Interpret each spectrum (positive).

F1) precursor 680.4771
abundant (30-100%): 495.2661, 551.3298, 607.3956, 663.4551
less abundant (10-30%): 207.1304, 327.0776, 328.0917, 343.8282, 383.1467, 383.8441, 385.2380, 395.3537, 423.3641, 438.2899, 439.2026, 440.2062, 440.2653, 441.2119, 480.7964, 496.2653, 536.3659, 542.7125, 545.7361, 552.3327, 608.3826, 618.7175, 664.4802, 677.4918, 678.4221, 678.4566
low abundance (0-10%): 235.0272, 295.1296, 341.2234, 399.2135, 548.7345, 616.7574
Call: Best ion formula, uncertain: C42H67NO4P+. Retention time: 537 s.
Assigned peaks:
- 663.4551 C42H64O4P+ loss of NH3
- 608.3826 C37H55NO4P+ loss of C5H12
- 607.3956 C38H56O4P+ loss of C4H11N
- 551.3298 C34H48O4P+
- 496.2653 C29H39NO4P+
- 495.2661 C30H40O4P+
- 439.2026 C26H32O4P+
- 399.2135 C24H32O3P+

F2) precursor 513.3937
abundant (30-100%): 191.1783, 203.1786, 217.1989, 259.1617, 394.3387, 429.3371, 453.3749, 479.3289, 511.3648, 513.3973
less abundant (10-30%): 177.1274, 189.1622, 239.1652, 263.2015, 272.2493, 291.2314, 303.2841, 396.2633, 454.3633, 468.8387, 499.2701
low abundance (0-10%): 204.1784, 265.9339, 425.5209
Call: Best ion formula, uncertain: C33H53O4+. Retention time: 535 s.
Assigned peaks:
- 513.3973 C33H53O4+ (precursor)
- 453.3749 C31H49O2+ loss of C2H4O2
- 429.3371 C28H45O3+ loss of C5H8O
- 291.2314 C19H31O2+
- 263.2015 C17H27O2+
- 239.1652 C14H23O3+
- 203.1786 C15H23+
- 191.1783 C14H23+
- 189.1622 C14H21+
- 177.1274 C12H17O+

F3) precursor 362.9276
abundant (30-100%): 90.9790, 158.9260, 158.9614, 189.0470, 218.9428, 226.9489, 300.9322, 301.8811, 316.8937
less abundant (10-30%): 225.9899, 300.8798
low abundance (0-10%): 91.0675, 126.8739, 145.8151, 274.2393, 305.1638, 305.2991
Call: Likely inorganic or metal-containing ion. A better scan would help confirm this. Retention time: 560 s.

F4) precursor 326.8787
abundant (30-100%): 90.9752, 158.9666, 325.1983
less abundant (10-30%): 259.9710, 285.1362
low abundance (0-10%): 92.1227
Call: Reads as salt cluster ion (C2H6O6Cl2Na4K+). Retention time: 556 s.

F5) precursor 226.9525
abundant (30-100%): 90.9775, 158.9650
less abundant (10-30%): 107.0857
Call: Reads as salt cluster ion (C3H3O6Na4+). A better scan would help confirm this. Retention time: 540 s.

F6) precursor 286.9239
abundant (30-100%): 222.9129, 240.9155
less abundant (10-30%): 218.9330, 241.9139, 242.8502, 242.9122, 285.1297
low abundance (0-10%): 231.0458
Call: Likely inorganic or metal-containing ion. A better scan would help confirm this. Retention time: 565 s.

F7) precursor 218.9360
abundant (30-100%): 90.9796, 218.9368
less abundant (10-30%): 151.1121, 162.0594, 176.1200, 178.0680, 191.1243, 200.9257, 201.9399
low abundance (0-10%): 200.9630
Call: Likely inorganic or metal-containing ion. A better scan would help confirm this. Retention time: 565 s.

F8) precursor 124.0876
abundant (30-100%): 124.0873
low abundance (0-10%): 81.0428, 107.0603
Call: Likely formula C6H9N3 ([M+H]+, ion C6H10N3+). A better scan would help confirm this. Retention time: 553 s.
Candidates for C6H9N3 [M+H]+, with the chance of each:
- 2-amino-4,6-dimethylpyrimidine, Cc1cc(C)nc(N)n1 0.37
- 2,5-dimethylpyrimidin-4-amine, Cc1ncc(C)c(N)n1 0.04
- none of these 0.59
Assigned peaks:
- 124.0873 C6H10N3+ (precursor)
- 107.0603 C6H7N2+ loss of NH3

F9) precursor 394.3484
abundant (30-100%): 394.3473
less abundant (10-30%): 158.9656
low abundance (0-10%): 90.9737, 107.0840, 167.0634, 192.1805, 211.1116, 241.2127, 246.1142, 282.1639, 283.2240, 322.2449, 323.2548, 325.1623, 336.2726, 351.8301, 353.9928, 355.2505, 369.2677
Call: Best ion formula, uncertain: C28H44N+. A better scan would help confirm this. Retention time: 539 s.

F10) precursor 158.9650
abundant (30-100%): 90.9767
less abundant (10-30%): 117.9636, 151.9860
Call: Reads as salt cluster ion (C2H2O4Na3+). A better scan would help confirm this. Retention time: 562 s.

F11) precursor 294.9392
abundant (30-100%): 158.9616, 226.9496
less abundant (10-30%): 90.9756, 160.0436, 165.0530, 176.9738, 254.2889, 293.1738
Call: Reads as salt cluster ion (C4O4F6Na3+). Retention time: 567 s.

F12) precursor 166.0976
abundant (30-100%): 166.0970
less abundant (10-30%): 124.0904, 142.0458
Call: Best ion formula, uncertain: C8H12N3O+. A better scan would help confirm this. Retention time: 547 s.

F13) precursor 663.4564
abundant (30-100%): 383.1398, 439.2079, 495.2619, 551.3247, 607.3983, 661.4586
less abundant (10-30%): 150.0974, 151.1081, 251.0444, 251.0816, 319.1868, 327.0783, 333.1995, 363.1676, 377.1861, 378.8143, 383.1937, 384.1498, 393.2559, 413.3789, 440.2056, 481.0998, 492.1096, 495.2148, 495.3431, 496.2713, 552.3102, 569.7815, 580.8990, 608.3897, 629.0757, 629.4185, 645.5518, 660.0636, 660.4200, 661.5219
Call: Likely formula C42H63O4P ([M+H]+, ion C42H64O4P+). Likely class: Organic phosphoric acids and derivatives. Retention time: 538 s.
Candidates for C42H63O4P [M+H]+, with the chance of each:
- Tris(2,4-di-tert-butylphenyl)phosphate, CC(C)(C)c1ccc(OP(=O)(Oc2ccc(C(C)(C)C)cc2C(C)(C)C)Oc2ccc(C(C)(C)C)cc2C(C)(C)C)c(C(C)(C)C)c1 0.21
- tris(2,5-ditert-butylphenyl) phosphate, CC(C)(C)c1ccc(C(C)(C)C)c(OP(=O)(Oc2cc(C(C)(C)C)ccc2C(C)(C)C)Oc2cc(C(C)(C)C)ccc2C(C)(C)C)c1 0.03
- tris(2,6-ditert-butylphenyl) phosphate, CC(C)(C)c1cccc(C(C)(C)C)c1OP(=O)(Oc1c(C(C)(C)C)cccc1C(C)(C)C)Oc1c(C(C)(C)C)cccc1C(C)(C)C 0.03
- none of these 0.73
Assigned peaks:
- 629.4185 C41H58O3P+ loss of CH6O
- 607.3983 C38H56O4P+ loss of C4H8
- 551.3247 C34H48O4P+
- 495.2619 C30H40O4P+
- 439.2079 C26H32O4P+
- 413.3789 C29H49O+
- 393.2559 C23H38O3P+
- 383.1398 C22H24O4P+
- 377.1861 C21H30O4P+
- 251.0816 C13H16O3P+
- 251.0444 C12H12O4P+

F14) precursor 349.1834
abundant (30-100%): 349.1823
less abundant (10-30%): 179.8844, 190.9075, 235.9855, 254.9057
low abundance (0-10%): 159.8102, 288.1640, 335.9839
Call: Best ion formula, uncertain: C18H23F2N4O+. A better scan would help confirm this. Retention time: 554 s.

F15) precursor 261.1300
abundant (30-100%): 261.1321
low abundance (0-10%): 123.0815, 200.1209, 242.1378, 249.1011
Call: Ion formula C10H22NaO6+; adduct and structure open. Another ion of the same compound would help confirm this. Retention time: 545 s.

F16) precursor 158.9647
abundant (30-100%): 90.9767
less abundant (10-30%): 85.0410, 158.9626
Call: Reads as salt cluster ion (C2H2O4Na3+). A better scan would help confirm this. Retention time: 559 s.

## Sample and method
MS platform: maXis
Run type: blank
Method: C18 reverse phase, ESI positive, maXis
Project: Shiseido skin samples
